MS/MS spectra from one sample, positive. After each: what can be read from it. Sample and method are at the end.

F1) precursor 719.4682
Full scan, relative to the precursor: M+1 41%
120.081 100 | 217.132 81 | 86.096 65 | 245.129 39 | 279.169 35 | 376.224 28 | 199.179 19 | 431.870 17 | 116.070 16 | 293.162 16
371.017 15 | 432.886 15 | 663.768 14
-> Small ions: 120.081 C8H10N+, 86.096 C5H12N+. No formula scored well. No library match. Observed at 2.1 min. CE 50.

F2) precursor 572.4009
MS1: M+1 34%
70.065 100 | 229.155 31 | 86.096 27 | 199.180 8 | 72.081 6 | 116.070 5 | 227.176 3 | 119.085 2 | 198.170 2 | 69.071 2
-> Best ion formula, uncertain: C28H54N5O7+. A better scan would help confirm this. (p = 0.70). Observed at 2.1 min. CE 50.
Fragment ions: 70.065 C4H8N+; 72.081 C4H10N+; 86.096 C5H12N+; 116.070 C5H10NO2+; 199.180 C11H23N2O+; 229.155 C11H21N2O3+

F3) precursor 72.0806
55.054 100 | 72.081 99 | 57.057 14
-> Ion formula C4H10N+; adduct and structure open. Possibly formed in the source. (p = 1.00). Observed at 2.1 min. CE 50.
Fragment ions: 55.054 C4H7+; 72.081 precursor

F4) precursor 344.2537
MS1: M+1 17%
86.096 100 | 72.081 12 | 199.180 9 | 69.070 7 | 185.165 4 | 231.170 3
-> Tentatively Leu-Ile-Val, CCC(C)C(NC(=O)C(N)CC(C)C)C(=O)NC(C(=O)O)C(C)C or a related isomer (C17H33N3O4, [M+H]+). (p = 0.52). Observed at 2.1 min. CE 50.
Fragment ions: 69.070 C5H9+; 72.081 C4H10N+; 86.096 C5H12N+; 185.165 C10H21N2O+; 199.180 C11H23N2O+
Structure candidates for C17H33N3O4 [M+H]+, most likely first: Ile-Ile-Val, CCC(C)C(N)C(=O)NC(C(=O)NC(C(=O)O)C(C)C)C(C)CC (0.08); Leu-Ile-Val, CCC(C)C(NC(=O)C(N)CC(C)C)C(=O)NC(C(=O)O)C(C)C (0.07); Ile-Leu-Val, CCC(C)C(N)C(=O)NC(CC(C)C)C(=O)NC(C(=O)O)C(C)C (0.06); Leu-Leu-Val, CC(C)CC(N)C(=O)NC(CC(C)C)C(=O)NC(C(=O)O)C(C)C (0.04); other (0.75)

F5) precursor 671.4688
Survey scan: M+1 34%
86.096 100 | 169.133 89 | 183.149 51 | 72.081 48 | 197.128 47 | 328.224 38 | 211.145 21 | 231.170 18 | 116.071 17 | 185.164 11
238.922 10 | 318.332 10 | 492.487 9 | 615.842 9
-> Small ions: 169.133 C9H17N2O+, 116.071 C5H10NO2+, 86.096 C5H12N+, 72.081 C4H10N+. Tentative formulas, best first: C33H63N6O8+ 0.31. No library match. Observed at 2.1 min. CE 50.

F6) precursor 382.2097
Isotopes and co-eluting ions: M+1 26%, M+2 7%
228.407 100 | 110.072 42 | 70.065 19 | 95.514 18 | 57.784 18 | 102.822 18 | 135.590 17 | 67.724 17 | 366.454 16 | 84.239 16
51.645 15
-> Ion formula C17H33KN3O4+; adduct and structure open. This ion alone may not settle the call. Much of the strong signal is not assigned to this ion. Observed at 2.1 min. CE 50.

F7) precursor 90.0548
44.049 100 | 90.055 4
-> Ion C3H8NO2+, likely [M+H]+ of C3H7NO2; structure open. A better scan would help confirm this. (p = 0.78). Observed at 2.1 min. CE 50.
Fragment ions: 44.049 C2H6N+; 90.055 precursor
Structure candidates for C3H7NO2 [M+H]+, most likely first: Alanine, CC(N)C(=O)O (0.31); beta-Alanine, NCCC(=O)O (0.03); Sarcosine, CNCC(=O)O (0.03); other (0.63)

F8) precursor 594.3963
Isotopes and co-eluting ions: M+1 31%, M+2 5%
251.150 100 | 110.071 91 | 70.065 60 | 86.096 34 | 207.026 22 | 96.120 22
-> Best ion formula, uncertain: C29H52N7O6+. (p = 0.72). Observed at 2.1 min. CE 50.
Fragment ions: 70.065 C4H8N+; 86.096 C5H12N+; 110.071 C5H8N3+; 251.150 C12H19N4O2+

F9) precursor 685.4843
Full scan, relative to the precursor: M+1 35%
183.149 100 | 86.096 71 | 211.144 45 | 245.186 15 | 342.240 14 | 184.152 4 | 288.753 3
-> Small ions: 86.096 C5H12N+. Tentative formulas, best first: C33H69N2O12+ 0.29. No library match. Observed at 2.1 min. CE 50.

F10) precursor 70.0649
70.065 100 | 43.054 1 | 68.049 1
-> Ion formula C4H8N+; adduct and structure open. (p = 0.99). Observed at 2.1 min. CE 50.
Fragment ions: 43.054 C3H7+; 70.065 precursor

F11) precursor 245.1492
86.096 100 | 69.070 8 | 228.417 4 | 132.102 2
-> Ion C11H21N2O4+, likely [M+H]+ of C11H20N2O4; structure open. Likely class: Carboxylic acids and derivatives. (p = 0.97) The spectrum may be mixed. Observed at 2.2 min. CE 50.
Fragment ions: 69.070 C5H9+; 86.096 C5H12N+

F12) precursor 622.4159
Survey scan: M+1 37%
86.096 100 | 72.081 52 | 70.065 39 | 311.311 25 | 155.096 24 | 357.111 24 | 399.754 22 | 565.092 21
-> Best ion formula, uncertain: C32H56N5O7+. A better scan would help confirm this. (p = 0.70). Observed at 2.2 min. CE 50.
Fragment ions: 70.065 C4H8N+; 72.081 C4H10N+; 86.096 C5H12N+

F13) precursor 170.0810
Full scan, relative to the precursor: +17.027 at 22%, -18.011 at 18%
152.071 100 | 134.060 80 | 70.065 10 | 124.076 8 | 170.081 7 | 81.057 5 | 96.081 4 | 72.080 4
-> [M+H]+ of C8H11NO3, probably pyridoxine, Cc1ncc(CO)c(CO)c1O. Likely class: Pyridines and derivatives. (p = 0.89). Observed at 2.2 min. CE 50.
Fragment ions: 70.065 C4H8N+; 96.081 C6H10N+; 124.076 C7H10NO+; 134.060 C8H8NO+; 152.071 C8H10NO2+; 170.081 precursor
Structure candidates for C8H11NO3 [M+H]+, most likely first: pyridoxine, Cc1ncc(CO)c(CO)c1O (0.89); other (0.11)

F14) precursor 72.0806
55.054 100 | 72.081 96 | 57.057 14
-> Ion formula C4H10N+; adduct and structure open. Possibly formed in the source. (p = 1.00). Observed at 2.2 min. CE 50.
Fragment ions: 55.054 C4H7+; 72.081 precursor

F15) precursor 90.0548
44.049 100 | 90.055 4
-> Ion C3H8NO2+, likely [M+H]+ of C3H7NO2; structure open. A better scan would help confirm this. (p = 0.78). Observed at 2.2 min. CE 50.
Fragment ions: 44.049 C2H6N+; 90.055 precursor
Structure candidates for C3H7NO2 [M+H]+, most likely first: Alanine, CC(N)C(=O)O (0.31); other (0.69)

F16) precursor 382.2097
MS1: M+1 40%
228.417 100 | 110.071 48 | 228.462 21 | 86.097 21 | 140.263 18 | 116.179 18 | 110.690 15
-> Ion formula C17H33KN3O4+; adduct and structure open. This ion alone may not settle the call. Much of the strong signal is not assigned to this ion. Observed at 2.2 min. CE 50.

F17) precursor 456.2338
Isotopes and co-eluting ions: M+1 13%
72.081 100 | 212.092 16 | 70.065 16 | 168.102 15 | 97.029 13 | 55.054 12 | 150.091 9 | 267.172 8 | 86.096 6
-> Tentative formulas, best first: C21H34N3O8+ 0.74; C19H39NO9P+ 0.10. The first would be C21H33N3O8 as [M+H]+. Under C21H34N3O8+: assigned ions: 212.092 C10H14NO4+, 168.102 C9H14NO2+, 150.091 C9H12NO+, 97.029 C5H5O2+, 86.096 C5H12N+, 72.081 C4H10N+, 70.065 C4H8N+, 55.054 C4H7+. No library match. Observed at 2.2 min. CE 50.

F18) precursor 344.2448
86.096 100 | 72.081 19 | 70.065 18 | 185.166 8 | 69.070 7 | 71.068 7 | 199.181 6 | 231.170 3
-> Small ions: 86.096 C5H12N+, 72.081 C4H10N+, 70.065 C4H8N+, 69.070 C5H9+. No formula scored well. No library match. The spectrum may be mixed. Observed at 2.2 min. CE 50.

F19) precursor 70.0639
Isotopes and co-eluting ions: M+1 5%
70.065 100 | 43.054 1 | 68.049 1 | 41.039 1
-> Best ion formula, uncertain: C4H8N+. (p = 0.88). Observed at 2.2 min. CE 50.
Fragment ions: 41.039 C3H5+; 43.054 C3H7+; 70.065 precursor

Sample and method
Organism or sample type: Escherichia coli
Mass spectrometer: Thermo Orbitrap Exploris 240
Sample metadata: material: culture supernatant; strain: clinical isolate; dose: 4x MIC; time: 4 h
Dataset: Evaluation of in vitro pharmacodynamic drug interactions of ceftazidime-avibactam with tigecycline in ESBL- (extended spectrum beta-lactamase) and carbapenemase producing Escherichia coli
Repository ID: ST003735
